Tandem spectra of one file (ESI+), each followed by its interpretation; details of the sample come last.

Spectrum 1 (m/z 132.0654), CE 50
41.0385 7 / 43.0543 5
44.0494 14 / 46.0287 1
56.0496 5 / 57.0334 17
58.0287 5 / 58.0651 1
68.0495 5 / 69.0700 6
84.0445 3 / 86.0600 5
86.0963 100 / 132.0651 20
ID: The ion is C5H10NO3+. Some main peaks are unassigned, so the spectrum may be mixed. The spectrum may be mixed. It comes off at 15.8 min.

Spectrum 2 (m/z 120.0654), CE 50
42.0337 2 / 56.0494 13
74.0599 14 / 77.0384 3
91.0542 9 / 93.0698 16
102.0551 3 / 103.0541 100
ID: The ion is C4H10NO3+. The spectrum may be mixed. It comes off at 15.8 min.

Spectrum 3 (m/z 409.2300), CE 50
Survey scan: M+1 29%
70.0650 100 "C4H8N+" / 110.0714 72 "C5H8N3+"
235.1193 30 "C11H15N4O2+" / 249.1445 24
277.1430 21 / 299.7398 21
ID: Tentatively NC(N)=NCCCC(N)C(=O)NC(Cc1cnc[nH]1)C(=O)N1CCCC1C(=O)O or a related isomer (C17H28N8O4, [M+H]+). This scan alone may not settle the call. It comes off at 15.7 min.
Possible structures for C17H28N8O4 [M+H]+ (probability): NC(N)=NCCCC(N)C(=O)NC(Cc1cnc[nH]1)C(=O)N1CCCC1C(=O)O 11% | NC(N)=NCCCC(NC(=O)C(N)Cc1cnc[nH]1)C(=O)N1CCCC1C(=O)O 4% | none of these 85%

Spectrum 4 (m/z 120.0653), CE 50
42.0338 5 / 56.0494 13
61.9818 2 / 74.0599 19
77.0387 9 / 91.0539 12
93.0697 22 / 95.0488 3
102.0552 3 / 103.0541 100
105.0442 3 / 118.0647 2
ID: The ion is C4H10NO3+. The spectrum may be mixed. It comes off at 15.8 min.

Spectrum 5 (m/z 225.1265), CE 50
58.0651 100 "C3H8N+" / 84.0446 65 "C4H6NO+"
86.0963 33 "C5H12N+" / 168.0697 44 "C5H14NO3S+ loss of C3H7N"
181.1806 19 / 225.1264 23 "C8H21N2O3S+ precursor"
ID: Best ion formula, uncertain: C8H21N2O3S+. The spectrum may be mixed. It comes off at 15.8 min.
Possible structures for C8H21N2O3S [M]+ (probability): 3-aminopropyl-dimethyl-(3-sulfopropyl)azanium, C[N+](C)(CCCN)CCCS(=O)(=O)O 24% | none of these 76%

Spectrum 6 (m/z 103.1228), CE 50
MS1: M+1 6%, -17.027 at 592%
58.0648 4 / 69.0698 8
86.0963 100 "C5H12N+ loss of NH3"
ID: Likely Cadaverine, NCCCCCN (C5H14N2, [M+H]+). It comes off at 15.9 min.
Possible structures for C5H14N2 [M+H]+ (probability): Cadaverine, NCCCCCN 75% | none of these 25%

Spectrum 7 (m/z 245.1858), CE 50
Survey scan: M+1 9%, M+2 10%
57.0714 4 / 69.0700 7 "C5H9+"
69.9743 5 / 70.0651 26 "C4H8N+"
84.0810 8 "C5H10N+" / 86.0963 100 "C5H12N+"
191.9440 4
ID: Tentatively H-Leu-Ile-OH, CCC(C)C(NC(=O)C(N)CC(C)C)C(=O)O or a related isomer (C12H24N2O3, [M+H]+). Likely class: Carboxylic acids and derivatives. It comes off at 15.8 min.

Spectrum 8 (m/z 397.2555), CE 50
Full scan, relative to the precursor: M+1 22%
84.0807 59 "C5H10N+" / 110.0711 100 "C5H8N3+"
129.1027 13 "C6H13N2O+" / 135.0923 10 "C8H11N2+"
156.0771 64 "C6H10N3O2+" / 163.9091 10
190.7831 9 / 191.2107 10
197.1635 9 / 296.0797 12
309.8846 12 / 321.2537 12
ID: Tentatively CC(C)CC(NC(=O)C(N)CCCCN)C(=O)NC(Cc1cnc[nH]1)C(=O)O or a related isomer (C18H32N6O4, [M+H]+). It comes off at 15.8 min.
Possible structures for C18H32N6O4 [M+H]+ (probability): CC(C)CC(NC(=O)C(N)CCCCN)C(=O)NC(Cc1cnc[nH]1)C(=O)O 7% | CCC(C)C(NC(=O)C(N)CCCCN)C(=O)NC(Cc1cnc[nH]1)C(=O)O 7% | none of these 86%

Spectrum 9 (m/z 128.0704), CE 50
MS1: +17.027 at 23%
55.0541 40 "C4H7+ loss of C2H3NO2" / 70.0652 56 "C4H8N+ loss of C2H2O2"
82.0650 100 "C5H8N+ loss of CH2O2" / 100.0760 25 "C5H10NO+ loss of CO"
128.0706 55 "C6H10NO2+ precursor"
ID: C6H10NO2+; most likely C6H9NO2 as [M+H]+. No structure assigned. It comes off at 15.7 min.

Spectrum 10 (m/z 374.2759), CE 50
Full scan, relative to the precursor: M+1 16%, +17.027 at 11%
56.0494 2 / 72.0808 5 "C4H10N+"
84.0807 100 "C5H10N+" / 101.1078 3
129.1021 42 "C6H13N2O+" / 130.0865 9 "C6H12NO2+"
147.1131 8 "C6H15N2O2+" / 183.1495 5 "C10H19N2O+"
246.1825 4 / 374.2793 3 "C17H36N5O4+ precursor"
ID: Tentatively lysylvalyllysine, CC(C)C(NC(=O)C(N)CCCCN)C(=O)NC(CCCCN)C(=O)O or a related isomer (C17H35N5O4, [M+H]+). It comes off at 15.8 min.
Possible structures for C17H35N5O4 [M+H]+ (probability): lysylvalyllysine, CC(C)C(NC(=O)C(N)CCCCN)C(=O)NC(CCCCN)C(=O)O 52% | none of these 48%

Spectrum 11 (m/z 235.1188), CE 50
70.0652 57 "C4H8N+ pyrrolinium (proline/pyrrolidine immonium)" / 82.0525 29
110.0712 100 "C5H8N3+ histidine immonium" / 235.1198 56 "C11H15N4O2+ precursor"
ID: Likely Cyclo(his-pro), O=C1C(Cc2cnc[nH]2)N=C(O)C2CCCN12 (C11H14N4O2, [M+H]+). Likely class: Carboxylic acids and derivatives. It comes off at 15.7 min.
Possible structures for C11H14N4O2 [M+H]+ (probability): Cyclo(his-pro), O=C1C(Cc2cnc[nH]2)N=C(O)C2CCCN12 85% | none of these 15%

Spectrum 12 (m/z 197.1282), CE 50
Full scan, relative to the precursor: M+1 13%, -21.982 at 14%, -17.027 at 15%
52.0766 24 / 70.0653 100 "C4H8N+"
84.0444 48 "C4H6NO+" / 98.0600 71 "C5H8NO+ loss of C5H9NO"
ID: C10H17N2O2+; most likely C10H16N2O2 as [M+H]+. No structure assigned. It comes off at 15.8 min.

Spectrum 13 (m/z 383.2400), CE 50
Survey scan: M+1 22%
75.9591 14 / 84.0808 64 "C5H10N+"
110.0713 100 "C5H8N3+" / 112.0979 15
129.1026 23 "C6H13N2O+" / 156.0772 48 "C6H10N3O2+"
310.8418 18
ID: Tentatively CC(C)C(NC(=O)C(N)CCCCN)C(=O)NC(Cc1cnc[nH]1)C(=O)O or a related isomer (C17H30N6O4, [M+H]+). It comes off at 15.8 min.
Possible structures for C17H30N6O4 [M+H]+ (probability): CC(C)C(NC(=O)C(N)CCCCN)C(=O)NC(Cc1cnc[nH]1)C(=O)O 60% | none of these 40%

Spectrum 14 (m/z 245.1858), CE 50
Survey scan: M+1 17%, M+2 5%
69.0697 11 "C5H9+" / 70.0651 25 "C4H8N+"
84.0808 9 "C5H10N+" / 86.0963 100 "C5H12N+"
98.0589 5 / 120.0803 5 "C8H10N+"
ID: Tentatively H-Leu-Ile-OH, CCC(C)C(NC(=O)C(N)CC(C)C)C(=O)O or a related isomer (C12H24N2O3, [M+H]+). Likely class: Carboxylic acids and derivatives. It comes off at 15.8 min.

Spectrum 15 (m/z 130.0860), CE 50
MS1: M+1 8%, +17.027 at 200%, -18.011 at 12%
53.9467 2 / 56.0496 5 "C3H6N+ loss of C3H6O2"
70.0653 5 "C4H8N+ loss of C2H4O2" / 84.0443 32 "C4H6NO+ loss of C2H6O"
84.0807 100 "C5H10N+ loss of CH2O2" / 130.0863 24 "C6H12NO2+ precursor"
ID: [M+H]+ of C6H11NO2; best candidate, uncertain: Pipecolic acid, O=C(O)C1CCCCN1. It comes off at 15.8 min.
Possible structures for C6H11NO2 [M+H]+ (probability): Pipecolic acid, O=C(O)C1CCCCN1 70% | none of these 30%

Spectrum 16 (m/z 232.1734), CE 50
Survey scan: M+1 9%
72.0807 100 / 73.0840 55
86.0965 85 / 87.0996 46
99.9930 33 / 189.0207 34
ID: Tentatively ValylIsoleucine, CCC(C)C(NC(=O)C(N)C(C)C)C(=O)O or a related isomer (C11H22N2O3, [M+H]+). What was isolated is the M+1 isotope of that ion. It comes off at 15.8 min.

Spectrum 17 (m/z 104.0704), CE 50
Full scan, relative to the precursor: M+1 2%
56.0494 100 "C3H6N+ loss of CH4O2" / 57.0335 10 "C3H5O+ loss of CH5NO"
58.0568 4 / 58.0650 7 "C3H8N+ loss of CH2O2"
61.0105 60 / 74.0604 4 "C3H8NO+ loss of CH2O"
87.0997 5 / 95.0751 3
104.0705 8 "C4H10NO2+ precursor"
ID: C4H10NO2+; most likely C4H9NO2 as [M+H]+. No structure assigned. It comes off at 15.8 min.
Possible structures for C4H9NO2 [M+H]+ (probability): (3-aminooxetan-3-yl)methanol, NC1(CO)COC1 11% | none of these 89%

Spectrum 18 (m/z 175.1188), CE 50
60.0556 23 / 70.0651 100 "C4H8N+"
84.0805 17 "C5H10N+ loss of CH5N3O2" / 93.9939 11
112.0756 31 / 116.0703 30 "C5H10NO2+ loss of CH5N3"
127.1701 11
ID: [M+H]+ of C6H14N4O2; best candidate, uncertain: Arginine, NC(N)=NCCCC(N)C(=O)O. Likely class: Carboxylic acids and derivatives. This scan alone may not settle the call. The spectrum may be mixed. It comes off at 15.8 min.
Possible structures for C6H14N4O2 [M+H]+ (probability): Arginine, NC(N)=NCCCC(N)C(=O)O 70% | none of these 30%

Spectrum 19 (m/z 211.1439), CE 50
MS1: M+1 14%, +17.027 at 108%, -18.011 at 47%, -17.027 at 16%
70.0649 100 "C4H8N+" / 72.0808 24 "C4H10N+"
86.0970 17 "C5H12N+" / 98.0599 92 "C5H8NO+"
211.1439 29 "C11H19N2O2+ precursor"
ID: C11H19N2O2+; most likely C11H18N2O2 as [M+H]+. No structure assigned. It comes off at 15.8 min.
Possible structures for C11H18N2O2 [M+H]+ (probability): Cyclo(proline-leucine), CC(C)CC1NC(=O)C2CCCN2C1=O 14% | none of these 86%

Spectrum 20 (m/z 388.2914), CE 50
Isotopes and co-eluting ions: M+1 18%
56.0493 2 / 84.0806 100 "C5H10N+"
86.0962 1 / 101.1071 3
129.1021 16 "C6H13N2O+" / 147.1126 2
243.1706 2 / 257.1971 1
260.1968 4 "C12H26N3O3+" / 275.2076 1
388.2907 1 "C18H38N5O4+ precursor"
ID: C18H38N5O4+; most likely C18H37N5O4 as [M+H]+. No structure assigned. It comes off at 15.8 min.
Possible structures for C18H37N5O4 [M+H]+ (probability): lysylleucyllysine, CC(C)CC(NC(=O)C(N)CCCCN)C(=O)NC(CCCCN)C(=O)O 13% | leucyllysyllysine, CC(C)CC(N)C(=O)NC(CCCCN)C(=O)NC(CCCCN)C(=O)O 4% | lysylisoleucyllysine, CCC(C)C(NC(=O)C(N)CCCCN)C(=O)NC(CCCCN)C(=O)O 4% | none of these 79%

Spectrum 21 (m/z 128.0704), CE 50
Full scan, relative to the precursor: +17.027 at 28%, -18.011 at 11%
55.0544 28 "C4H7+ loss of C2H3NO2" / 67.0638 14
70.0651 27 "C4H8N+ loss of C2H2O2" / 82.0652 100 "C5H8N+ loss of CH2O2"
100.0754 28 "C5H10NO+ loss of CO" / 128.0706 44 "C6H10NO2+ precursor"
ID: C6H10NO2+; most likely C6H9NO2 as [M+H]+. No structure assigned. It comes off at 15.8 min.

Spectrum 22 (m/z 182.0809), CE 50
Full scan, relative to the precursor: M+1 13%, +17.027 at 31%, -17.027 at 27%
91.0543 60 "C7H7+ loss of C2H5NO3" / 123.0441 90 "C7H7O2+ loss of C2H5NO"
136.0764 100 "C8H10NO+ loss of CH2O2" / 147.9011 35
ID: Tentatively Tyrosine, NC(Cc1ccc(O)cc1)C(=O)O or a related isomer (C9H11NO3, [M+H]+). It comes off at 15.8 min.
Possible structures for C9H11NO3 [M+H]+ (probability): Tyrosine, NC(Cc1ccc(O)cc1)C(=O)O 43% | 3-Hydroxyphenylalanine, NC(Cc1cccc(O)c1)C(=O)O 10% | o-Tyrosine, NC(Cc1ccccc1O)C(=O)O 4% | none of these 43%

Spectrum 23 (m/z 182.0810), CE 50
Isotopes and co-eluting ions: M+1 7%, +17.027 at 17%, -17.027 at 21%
91.0539 100 "C7H7+ loss of C2H5NO3" / 119.0494 61 "C8H7O+ loss of CH5NO2"
123.0445 81 "C7H7O2+ loss of C2H5NO" / 136.0758 80 "C8H10NO+ loss of CH2O2"
152.0456 51
ID: Tentatively Tyrosine, NC(Cc1ccc(O)cc1)C(=O)O or a related isomer (C9H11NO3, [M+H]+). It comes off at 15.7 min.
Possible structures for C9H11NO3 [M+H]+ (probability): Tyrosine, NC(Cc1ccc(O)cc1)C(=O)O 37% | 3-Hydroxyphenylalanine, NC(Cc1cccc(O)c1)C(=O)O 5% | o-Tyrosine, NC(Cc1ccccc1O)C(=O)O 3% | none of these 55%

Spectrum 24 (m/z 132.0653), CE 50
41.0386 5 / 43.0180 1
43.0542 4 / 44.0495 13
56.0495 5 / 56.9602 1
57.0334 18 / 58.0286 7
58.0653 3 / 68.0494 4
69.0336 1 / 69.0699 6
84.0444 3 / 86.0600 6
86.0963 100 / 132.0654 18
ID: The ion is C5H10NO3+. Some main peaks are unassigned, so the spectrum may be mixed. The spectrum may be mixed. It comes off at 15.8 min.

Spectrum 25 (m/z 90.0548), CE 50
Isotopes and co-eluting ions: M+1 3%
44.0494 100 "C2H6N+ loss of CH2O2" / 55.0113 3
72.0807 7 / 90.0549 5 "C3H8NO2+ precursor"
ID: C3H8NO2+; most likely C3H7NO2 as [M+H]+. No structure assigned. It comes off at 15.8 min.
Possible structures for C3H7NO2 [M+H]+ (probability): Alanine, CC(N)C(=O)O 30% | none of these 70%

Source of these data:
Organism: Escherichia coli
Mass spectrometer: Thermo Orbitrap Exploris 240
Material: culture supernatant
Time: 4 h
Dose: 4x MIC
Strain: clinical isolate
Dataset: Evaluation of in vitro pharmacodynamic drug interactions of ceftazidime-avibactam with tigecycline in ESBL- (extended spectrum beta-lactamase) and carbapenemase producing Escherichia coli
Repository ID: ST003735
